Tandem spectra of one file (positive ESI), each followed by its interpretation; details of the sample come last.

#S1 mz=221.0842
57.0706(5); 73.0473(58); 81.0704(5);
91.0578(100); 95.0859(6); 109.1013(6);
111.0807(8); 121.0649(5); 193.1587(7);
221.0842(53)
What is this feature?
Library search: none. No formula scored well. Fragments with one fitting formula: 111.0807 C7H11O+, 109.1013 C8H13+, 95.0859 C7H11+. Retention time: 10 s.

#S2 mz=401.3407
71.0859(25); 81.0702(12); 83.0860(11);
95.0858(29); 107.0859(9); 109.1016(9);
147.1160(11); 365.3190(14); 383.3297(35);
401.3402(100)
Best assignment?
Composition C27H45O2+; not identified further. Likely class: Steroids and steroid derivatives. A better scan would help confirm this. Retention time: 11 s.
Peaks:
71.0859 C5H11+
81.0702 C6H9+
83.0860 C6H11+
95.0858 C7H11+
107.0859 C8H11+
109.1016 C8H13+
401.3402 precursor

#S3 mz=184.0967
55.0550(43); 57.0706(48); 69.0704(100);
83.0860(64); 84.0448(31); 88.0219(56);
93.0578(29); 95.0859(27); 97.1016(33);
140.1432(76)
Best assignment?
C9H14NO3+; most likely C9H13NO3 as [M+H]+. No structure assigned. Retention time: 12 s.
Peaks:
55.0550 C4H7+
57.0706 C4H9+
69.0704 C5H9+
83.0860 C6H11+
84.0448 C4H6NO+
93.0578 C6H7N+•
95.0859 C7H11+
97.1016 C7H13+

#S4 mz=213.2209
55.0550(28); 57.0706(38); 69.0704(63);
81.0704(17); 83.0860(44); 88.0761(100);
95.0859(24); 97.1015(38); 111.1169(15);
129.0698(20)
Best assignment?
C14H29O+; most likely C14H28O as [M+H]+. No structure assigned. Likely class: Fatty Acyls. Retention time: 12 s.
Peaks:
55.0550 C4H7+
57.0706 C4H9+
69.0704 C5H9+
81.0704 C6H9+
83.0860 C6H11+
95.0859 C7H11+
97.1015 C7H13+
111.1169 C8H15+

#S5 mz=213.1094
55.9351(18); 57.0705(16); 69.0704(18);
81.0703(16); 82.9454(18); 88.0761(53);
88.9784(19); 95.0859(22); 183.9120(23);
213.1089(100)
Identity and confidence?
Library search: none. No formula scored well. Fragments with one fitting formula: 69.0704 C5H9+, 57.0705 C4H9+. Retention time: 14 s.

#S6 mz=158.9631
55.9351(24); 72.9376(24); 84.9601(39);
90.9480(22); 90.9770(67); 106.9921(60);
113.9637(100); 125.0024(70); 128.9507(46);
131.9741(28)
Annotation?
Reads as inorganic or metal-containing ion. Retention time: 16 s.

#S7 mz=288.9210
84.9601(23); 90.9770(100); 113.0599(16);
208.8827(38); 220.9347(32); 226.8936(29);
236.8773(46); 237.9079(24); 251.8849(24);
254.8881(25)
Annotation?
Reads as inorganic or metal-containing ion. Retention time: 19 s.

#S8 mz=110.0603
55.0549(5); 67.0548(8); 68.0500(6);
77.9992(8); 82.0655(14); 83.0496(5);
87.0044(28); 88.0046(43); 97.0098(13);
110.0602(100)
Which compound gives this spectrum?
Composition C6H8NO+; not identified further. A better scan would help confirm this. Retention time: 21 s.

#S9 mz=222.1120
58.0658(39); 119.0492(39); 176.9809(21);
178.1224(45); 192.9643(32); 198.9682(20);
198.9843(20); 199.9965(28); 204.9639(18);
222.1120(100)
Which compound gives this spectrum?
C12H16NO3+; most likely C12H15NO3 as [M+H]+. No structure assigned. Retention time: 22 s.
Peaks:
58.0658 C3H8N+
119.0492 C8H7O+
178.1224 C11H16NO+
222.1120 precursor

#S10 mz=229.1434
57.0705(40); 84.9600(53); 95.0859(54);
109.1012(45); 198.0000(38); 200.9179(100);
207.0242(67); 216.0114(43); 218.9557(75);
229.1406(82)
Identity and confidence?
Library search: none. No formula scored well. Fragments with one fitting formula: 109.1012 C8H13+, 95.0859 C7H11+, 57.0705 C4H9+. Retention time: 22 s.

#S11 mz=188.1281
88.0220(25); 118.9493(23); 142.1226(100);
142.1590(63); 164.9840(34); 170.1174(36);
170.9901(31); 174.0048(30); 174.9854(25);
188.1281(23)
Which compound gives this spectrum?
C9H18NO3+; most likely C9H17NO3 as [M+H]+. No structure assigned. Retention time: 23 s.

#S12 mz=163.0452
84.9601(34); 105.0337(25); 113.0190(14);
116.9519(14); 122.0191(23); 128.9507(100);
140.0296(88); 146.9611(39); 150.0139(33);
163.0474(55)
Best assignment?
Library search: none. No formula scored well. Retention time: 24 s.

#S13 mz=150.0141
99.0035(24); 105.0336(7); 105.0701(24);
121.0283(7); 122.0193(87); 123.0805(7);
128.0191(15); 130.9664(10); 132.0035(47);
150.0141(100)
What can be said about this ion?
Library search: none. No formula scored well. Mass differences fit H2O to 132.0035, CO to 122.0193. Retention time: 28 s.

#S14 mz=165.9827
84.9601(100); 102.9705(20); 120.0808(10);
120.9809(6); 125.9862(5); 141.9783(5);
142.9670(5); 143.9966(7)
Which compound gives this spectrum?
Reads as inorganic or metal-containing ion. Retention time: 40 s.

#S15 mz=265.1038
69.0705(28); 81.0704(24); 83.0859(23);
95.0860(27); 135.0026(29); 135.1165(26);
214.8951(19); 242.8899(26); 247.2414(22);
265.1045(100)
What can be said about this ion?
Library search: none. No formula scored well. Fragments with one fitting formula: 135.1165 C10H15+, 95.0860 C7H11+, 83.0859 C6H11+, 81.0704 C6H9+, 69.0705 C5H9+. Retention time: 41 s.

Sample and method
Acquired on: Q Exactive
Run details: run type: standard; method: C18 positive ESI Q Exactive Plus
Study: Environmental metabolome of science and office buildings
